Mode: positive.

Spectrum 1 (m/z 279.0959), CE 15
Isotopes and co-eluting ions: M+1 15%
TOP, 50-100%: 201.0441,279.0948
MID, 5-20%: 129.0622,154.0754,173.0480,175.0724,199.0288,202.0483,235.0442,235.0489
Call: [M+H]+ of C18H15OP; best candidate, uncertain: Triphenylphosphine oxide, O=P(c1ccccc1)(c1ccccc1)c1ccccc1. This scan alone may not settle the call. Estimated probability 0.57. Eluted at 7.4 min.
Peak formulas, by exact mass: 199.0288 C12H8OP+; 201.0441 C12H10OP+; 279.0948 precursor
Possible structures for C18H15OP [M+H]+ (probability): Triphenylphosphine oxide, O=P(c1ccccc1)(c1ccccc1)c1ccccc1 0.57; not listed 0.43

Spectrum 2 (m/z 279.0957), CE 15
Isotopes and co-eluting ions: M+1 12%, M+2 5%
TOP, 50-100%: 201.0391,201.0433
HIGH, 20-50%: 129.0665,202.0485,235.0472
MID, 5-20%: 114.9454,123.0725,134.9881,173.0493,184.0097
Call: Ion formula C18H16OP+; adduct and structure open. This scan alone may not settle the call. Much of the strong signal is not assigned to this ion. Eluted at 7.4 min.

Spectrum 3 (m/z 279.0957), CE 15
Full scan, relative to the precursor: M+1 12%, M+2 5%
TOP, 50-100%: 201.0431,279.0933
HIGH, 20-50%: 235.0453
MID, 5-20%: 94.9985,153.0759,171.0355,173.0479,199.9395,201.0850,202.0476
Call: Likely formula C18H15OP ([M+H]+, ion C18H16OP+). This scan alone may not settle the call. Estimated probability 0.93. Eluted at 7.4 min.
Peak formulas, by exact mass: 201.0431 C12H10OP+; 279.0933 precursor
Possible structures for C18H15OP [M+H]+ (probability): Triphenylphosphine oxide, O=P(c1ccccc1)(c1ccccc1)c1ccccc1 0.10; not listed 0.90

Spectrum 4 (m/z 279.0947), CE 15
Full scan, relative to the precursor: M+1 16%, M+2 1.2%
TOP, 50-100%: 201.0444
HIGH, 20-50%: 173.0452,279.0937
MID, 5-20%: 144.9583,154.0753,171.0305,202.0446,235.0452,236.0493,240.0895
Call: Likely Triphenylphosphine oxide, O=P(c1ccccc1)(c1ccccc1)c1ccccc1 (C18H15OP, [M+H]+). Eluted at 7.4 min.

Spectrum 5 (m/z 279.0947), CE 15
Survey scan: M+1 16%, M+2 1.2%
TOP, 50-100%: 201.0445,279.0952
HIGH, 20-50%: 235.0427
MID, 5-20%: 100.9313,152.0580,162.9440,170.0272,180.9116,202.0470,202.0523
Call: [M+H]+ of C18H15OP; best candidate, uncertain: Triphenylphosphine oxide, O=P(c1ccccc1)(c1ccccc1)c1ccccc1. Estimated probability 0.62. Eluted at 7.4 min.
Peak formulas, by exact mass: 201.0445 C12H10OP+; 279.0952 precursor
Possible structures for C18H15OP [M+H]+ (probability): Triphenylphosphine oxide, O=P(c1ccccc1)(c1ccccc1)c1ccccc1 0.62; not listed 0.38

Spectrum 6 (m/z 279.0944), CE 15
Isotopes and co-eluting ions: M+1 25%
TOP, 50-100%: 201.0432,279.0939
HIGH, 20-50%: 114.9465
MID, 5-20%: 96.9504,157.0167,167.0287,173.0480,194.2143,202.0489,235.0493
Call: [M+H]+ of C18H15OP; best candidate, uncertain: Triphenylphosphine oxide, O=P(c1ccccc1)(c1ccccc1)c1ccccc1. Likely class: Benzene and substituted derivatives. Estimated probability 0.62. Eluted at 7.5 min.
Peak formulas, by exact mass: 201.0432 C12H10OP+; 279.0939 precursor
Possible structures for C18H15OP [M+H]+ (probability): Triphenylphosphine oxide, O=P(c1ccccc1)(c1ccccc1)c1ccccc1 0.62; not listed 0.38

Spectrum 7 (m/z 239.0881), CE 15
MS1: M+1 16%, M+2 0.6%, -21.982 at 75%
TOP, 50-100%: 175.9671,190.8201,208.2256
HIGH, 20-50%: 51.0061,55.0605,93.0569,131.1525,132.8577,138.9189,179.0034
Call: No confident formula. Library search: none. Eluted at 7.5 min.

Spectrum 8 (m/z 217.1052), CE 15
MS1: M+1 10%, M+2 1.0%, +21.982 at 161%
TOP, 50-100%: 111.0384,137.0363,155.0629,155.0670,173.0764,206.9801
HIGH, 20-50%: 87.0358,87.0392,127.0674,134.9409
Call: No confident formula. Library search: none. Eluted at 7.5 min.

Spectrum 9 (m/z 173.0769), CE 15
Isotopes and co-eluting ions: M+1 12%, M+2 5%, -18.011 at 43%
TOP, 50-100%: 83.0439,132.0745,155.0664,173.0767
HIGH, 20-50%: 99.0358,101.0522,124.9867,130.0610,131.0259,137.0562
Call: Losses from the precursor: H2O to 155.0664, 2 H2O to 137.0562. No confident formula. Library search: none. Eluted at 7.5 min.

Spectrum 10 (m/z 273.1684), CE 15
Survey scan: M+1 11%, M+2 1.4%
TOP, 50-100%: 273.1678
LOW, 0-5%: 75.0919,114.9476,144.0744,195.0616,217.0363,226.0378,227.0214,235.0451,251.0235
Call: No confident formula. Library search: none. Eluted at 7.6 min.

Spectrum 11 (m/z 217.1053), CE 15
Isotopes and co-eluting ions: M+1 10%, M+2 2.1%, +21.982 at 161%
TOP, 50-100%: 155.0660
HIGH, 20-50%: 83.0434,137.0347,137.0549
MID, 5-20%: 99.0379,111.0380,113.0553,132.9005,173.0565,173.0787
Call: No confident formula. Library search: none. Eluted at 7.6 min.

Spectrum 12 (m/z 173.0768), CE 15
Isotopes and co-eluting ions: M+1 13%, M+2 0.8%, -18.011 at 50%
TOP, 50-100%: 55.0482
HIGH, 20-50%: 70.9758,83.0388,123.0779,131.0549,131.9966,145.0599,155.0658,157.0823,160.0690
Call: Losses from the precursor: H2O to 155.0658. No confident formula. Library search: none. Eluted at 7.7 min.

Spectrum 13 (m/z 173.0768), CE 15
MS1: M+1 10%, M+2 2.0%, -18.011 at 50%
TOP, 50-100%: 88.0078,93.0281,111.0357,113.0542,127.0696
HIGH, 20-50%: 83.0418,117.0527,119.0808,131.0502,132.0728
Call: Losses from the precursor: C2H4O2 to 113.0542. No confident formula. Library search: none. Eluted at 7.7 min.

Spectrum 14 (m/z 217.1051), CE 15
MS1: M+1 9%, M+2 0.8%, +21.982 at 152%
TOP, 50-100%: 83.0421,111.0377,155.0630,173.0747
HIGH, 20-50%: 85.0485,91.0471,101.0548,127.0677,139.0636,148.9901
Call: Ion formula probably C10H17O5+. The call may need more than this one scan. Much of the strong signal is not assigned to this ion. Eluted at 7.7 min.

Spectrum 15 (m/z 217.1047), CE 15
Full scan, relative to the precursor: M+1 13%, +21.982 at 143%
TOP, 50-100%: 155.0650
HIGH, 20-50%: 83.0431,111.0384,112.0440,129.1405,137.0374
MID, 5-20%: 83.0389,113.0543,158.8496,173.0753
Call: No confident formula. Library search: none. Eluted at 7.8 min.

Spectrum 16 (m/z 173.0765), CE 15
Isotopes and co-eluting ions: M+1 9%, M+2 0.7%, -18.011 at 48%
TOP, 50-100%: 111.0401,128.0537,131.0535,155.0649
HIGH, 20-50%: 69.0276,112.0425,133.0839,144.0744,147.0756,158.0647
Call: Losses from the precursor: H2O to 155.0649, CH3NO to 128.0537. No confident formula. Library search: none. Eluted at 7.8 min.

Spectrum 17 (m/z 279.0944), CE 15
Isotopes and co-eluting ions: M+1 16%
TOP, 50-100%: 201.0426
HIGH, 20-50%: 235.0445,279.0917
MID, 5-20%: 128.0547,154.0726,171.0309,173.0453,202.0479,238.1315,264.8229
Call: Ion formula C18H16OP+; adduct and structure open. Much of the strong signal is not assigned to this ion. Eluted at 7.9 min.

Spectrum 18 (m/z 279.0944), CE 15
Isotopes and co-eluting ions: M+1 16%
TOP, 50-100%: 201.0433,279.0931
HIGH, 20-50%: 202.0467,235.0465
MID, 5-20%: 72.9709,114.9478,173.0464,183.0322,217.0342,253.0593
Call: [M+H]+ of C18H15OP; best candidate, uncertain: Triphenylphosphine oxide, O=P(c1ccccc1)(c1ccccc1)c1ccccc1. Estimated probability 0.62. Eluted at 7.9 min.
Peak formulas, by exact mass: 201.0433 C12H10OP+; 279.0931 precursor
Possible structures for C18H15OP [M+H]+ (probability): Triphenylphosphine oxide, O=P(c1ccccc1)(c1ccccc1)c1ccccc1 0.62; not listed 0.38

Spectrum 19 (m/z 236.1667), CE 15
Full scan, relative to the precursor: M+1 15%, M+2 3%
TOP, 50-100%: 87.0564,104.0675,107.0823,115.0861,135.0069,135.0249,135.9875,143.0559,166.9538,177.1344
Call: No confident formula. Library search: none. Eluted at 7.9 min.

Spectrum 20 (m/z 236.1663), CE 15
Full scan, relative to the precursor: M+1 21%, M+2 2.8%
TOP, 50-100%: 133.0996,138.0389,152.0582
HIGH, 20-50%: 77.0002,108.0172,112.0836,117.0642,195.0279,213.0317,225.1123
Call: No confident formula. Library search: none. Eluted at 8.0 min.

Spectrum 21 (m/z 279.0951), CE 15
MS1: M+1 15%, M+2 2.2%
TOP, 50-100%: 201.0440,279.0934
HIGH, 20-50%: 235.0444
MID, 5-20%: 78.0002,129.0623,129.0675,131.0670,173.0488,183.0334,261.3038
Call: [M+H]+ of C18H15OP; best candidate, uncertain: Triphenylphosphine oxide, O=P(c1ccccc1)(c1ccccc1)c1ccccc1. Estimated probability 0.62. Eluted at 8.0 min.
Peak formulas, by exact mass: 201.0440 C12H10OP+; 279.0934 precursor
Possible structures for C18H15OP [M+H]+ (probability): Triphenylphosphine oxide, O=P(c1ccccc1)(c1ccccc1)c1ccccc1 0.62; not listed 0.38

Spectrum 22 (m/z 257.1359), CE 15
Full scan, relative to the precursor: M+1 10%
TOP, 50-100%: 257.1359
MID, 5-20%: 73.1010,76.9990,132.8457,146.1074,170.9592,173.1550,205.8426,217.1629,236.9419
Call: No confident formula. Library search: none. Eluted at 8.1 min.

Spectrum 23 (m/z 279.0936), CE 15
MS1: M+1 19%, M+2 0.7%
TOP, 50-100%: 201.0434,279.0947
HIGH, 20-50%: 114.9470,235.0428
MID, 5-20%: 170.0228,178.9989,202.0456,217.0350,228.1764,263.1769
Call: [M+H]+ of C18H15OP; best candidate, uncertain: Triphenylphosphine oxide, O=P(c1ccccc1)(c1ccccc1)c1ccccc1. Eluted at 8.1 min.

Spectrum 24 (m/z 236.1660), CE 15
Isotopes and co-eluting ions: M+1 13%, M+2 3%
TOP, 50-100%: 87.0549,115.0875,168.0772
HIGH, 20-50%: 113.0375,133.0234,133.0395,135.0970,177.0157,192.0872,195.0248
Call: No confident formula. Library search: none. Eluted at 8.1 min.

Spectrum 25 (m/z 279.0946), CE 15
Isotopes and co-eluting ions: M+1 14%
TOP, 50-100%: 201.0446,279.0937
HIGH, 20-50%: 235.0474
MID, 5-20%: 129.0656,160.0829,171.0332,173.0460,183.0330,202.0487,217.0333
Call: [M+H]+ of C18H15OP; best candidate, uncertain: Triphenylphosphine oxide, O=P(c1ccccc1)(c1ccccc1)c1ccccc1. Estimated probability 0.62. Eluted at 8.1 min.
Peak formulas, by exact mass: 201.0446 C12H10OP+; 279.0937 precursor
Possible structures for C18H15OP [M+H]+ (probability): Triphenylphosphine oxide, O=P(c1ccccc1)(c1ccccc1)c1ccccc1 0.62; not listed 0.38

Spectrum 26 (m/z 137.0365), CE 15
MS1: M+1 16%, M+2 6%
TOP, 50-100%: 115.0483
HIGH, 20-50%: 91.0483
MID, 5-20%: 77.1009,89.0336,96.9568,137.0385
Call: Losses from the precursor: CH4S to 89.0336. No confident formula. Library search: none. Eluted at 8.2 min.

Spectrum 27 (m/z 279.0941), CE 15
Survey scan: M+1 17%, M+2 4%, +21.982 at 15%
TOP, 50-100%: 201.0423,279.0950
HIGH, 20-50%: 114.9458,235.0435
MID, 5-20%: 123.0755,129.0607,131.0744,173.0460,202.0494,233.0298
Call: Ion formula C18H16OP+; adduct and structure open. Much of the strong signal is not assigned to this ion. Eluted at 8.2 min.

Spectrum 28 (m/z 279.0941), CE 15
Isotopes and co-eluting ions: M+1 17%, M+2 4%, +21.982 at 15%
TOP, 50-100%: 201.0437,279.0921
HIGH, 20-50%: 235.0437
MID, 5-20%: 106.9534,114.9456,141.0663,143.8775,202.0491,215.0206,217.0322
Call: [M+H]+ of C18H15OP; best candidate, uncertain: Triphenylphosphine oxide, O=P(c1ccccc1)(c1ccccc1)c1ccccc1. Estimated probability 0.62. Eluted at 8.2 min.
Peak formulas, by exact mass: 201.0437 C12H10OP+; 279.0921 precursor
Possible structures for C18H15OP [M+H]+ (probability): Triphenylphosphine oxide, O=P(c1ccccc1)(c1ccccc1)c1ccccc1 0.62; 4-diphenylphosphanylphenol, Oc1ccc(P(c2ccccc2)c2ccccc2)cc1 0.04; not listed 0.34

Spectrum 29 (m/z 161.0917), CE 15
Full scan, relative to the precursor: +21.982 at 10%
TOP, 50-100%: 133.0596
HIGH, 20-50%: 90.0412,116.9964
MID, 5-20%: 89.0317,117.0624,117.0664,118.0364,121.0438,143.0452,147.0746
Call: Losses from the precursor: C2H4 to 133.0596. Tentative formulas, best first: C6H13N2O3+ 0.22. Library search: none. Eluted at 8.3 min.

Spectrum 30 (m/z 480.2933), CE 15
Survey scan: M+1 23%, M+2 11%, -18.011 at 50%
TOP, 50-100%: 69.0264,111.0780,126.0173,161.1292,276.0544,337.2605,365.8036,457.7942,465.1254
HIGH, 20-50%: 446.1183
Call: No confident formula. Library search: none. Eluted at 8.3 min.

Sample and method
Acquired on: Waters SYNAPT G2-S
